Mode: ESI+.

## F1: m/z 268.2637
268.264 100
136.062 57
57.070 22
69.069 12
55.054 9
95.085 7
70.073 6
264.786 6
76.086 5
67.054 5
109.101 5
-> Best ion formula, uncertain: C17H34NO+. RT = 610 s

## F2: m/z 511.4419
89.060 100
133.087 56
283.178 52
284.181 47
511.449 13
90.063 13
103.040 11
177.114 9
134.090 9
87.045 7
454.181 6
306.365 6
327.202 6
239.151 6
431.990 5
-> Ion C27H60NO7+, likely [M+NH4]+ of C27H56O7; structure open. The selected precursor is its M+1 isotope peak. RT = 687 s

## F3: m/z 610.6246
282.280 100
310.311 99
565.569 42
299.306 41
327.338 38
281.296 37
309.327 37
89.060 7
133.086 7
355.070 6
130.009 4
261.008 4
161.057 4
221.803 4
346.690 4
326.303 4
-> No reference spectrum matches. No formula scored well. By mass alone: 133.086 C6H13O3+, 89.060 C4H9O2+. RT = 835 s

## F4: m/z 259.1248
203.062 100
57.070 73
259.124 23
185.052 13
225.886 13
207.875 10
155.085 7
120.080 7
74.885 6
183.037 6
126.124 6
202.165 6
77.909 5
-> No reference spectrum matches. Candidate ion formulas, none certain: C17H20Cl+, score 0.45. Precursor loses C4H8 to 203.062. By mass alone: 155.085 C12H11+, 120.080 C8H10N+, 57.070 C4H9+. RT = 503 s

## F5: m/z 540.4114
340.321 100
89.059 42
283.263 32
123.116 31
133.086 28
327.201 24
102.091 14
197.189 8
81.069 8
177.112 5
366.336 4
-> Ion C27H58NO9+, likely [M+NH4]+ of C27H54O9; structure open. Likely class: Carboxylic acids and derivatives. A better scan would help confirm this. RT = 601 s.
Annotated peaks: 81.069 C6H9+; 89.059 C4H9O2+; 123.116 C9H15+; 133.086 C6H13O3+; 177.112 C8H17O4+; 197.189 C13H25O+; 283.263 C18H35O2+; 327.201 C14H31O8+
Chance of each structure for C27H54O9 [M+NH4]+: CCCCCCCCCCCCCOCCOCCOCCOCCOCCOCCOCC(=O)O: 25%; CCCCCCCCCCCCCOC(=O)COCCOCCOCCOCCOCCOCCO (in silico): 3%; none of these: 72%

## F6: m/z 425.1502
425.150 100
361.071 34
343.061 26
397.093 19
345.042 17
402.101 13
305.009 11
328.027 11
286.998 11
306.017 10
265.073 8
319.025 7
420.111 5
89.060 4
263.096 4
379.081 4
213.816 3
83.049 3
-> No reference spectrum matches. No formula scored well. Precursor loses C6H10O5 to 263.096. By mass alone: 89.060 C4H9O2+, 83.049 C5H7O+. RT = 549 s

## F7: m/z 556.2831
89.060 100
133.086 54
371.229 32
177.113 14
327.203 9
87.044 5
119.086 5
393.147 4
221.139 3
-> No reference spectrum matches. No formula scored well. By mass alone: 133.086 C6H13O3+, 119.086 C9H11+, 89.060 C4H9O2+, 87.044 C4H7O2+. RT = 593 s

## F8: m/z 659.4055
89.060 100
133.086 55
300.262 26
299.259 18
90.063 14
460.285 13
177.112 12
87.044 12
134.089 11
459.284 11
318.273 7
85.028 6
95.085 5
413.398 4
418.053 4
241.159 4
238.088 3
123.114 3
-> Best ion formula, uncertain: C30H60NO14+. RT = 586 s

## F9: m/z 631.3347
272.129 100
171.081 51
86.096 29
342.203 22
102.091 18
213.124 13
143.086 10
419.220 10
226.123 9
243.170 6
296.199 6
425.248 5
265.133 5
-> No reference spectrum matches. Candidate ion formulas, none certain: C32H47N4O9+, score 0.09. By mass alone: 143.086 C11H11+, 102.091 C5H12NO+, 86.096 C5H12N+. RT = 505 s

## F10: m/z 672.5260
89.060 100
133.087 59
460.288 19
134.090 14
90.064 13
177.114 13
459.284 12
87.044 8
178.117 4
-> Best ion formula, uncertain: C34H74NO11+. The call may need more than this one scan. RT = 826 s.
Annotated peaks: 87.044 C4H7O2+; 89.060 C4H9O2+; 133.087 C6H13O3+
Chance of each structure for C34H70O11 [M+NH4]+: CCCCCCCCCCCCCCOCCOCCOCCOCCOCCOCCOCCOCCOCCOCCO: 25%; none of these: 75%

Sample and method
Organism or sample type: Amycolatopsis japonicum
Mass spectrometer: Orbitrap ID-X
Preparation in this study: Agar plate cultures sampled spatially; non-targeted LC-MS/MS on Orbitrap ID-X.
Genotype: EDDS gene deletion mutant
Setting: agar plate
Title: Spatial Metabolomics of Amycolatopsis japonicum and different soil strain interactions
Accession: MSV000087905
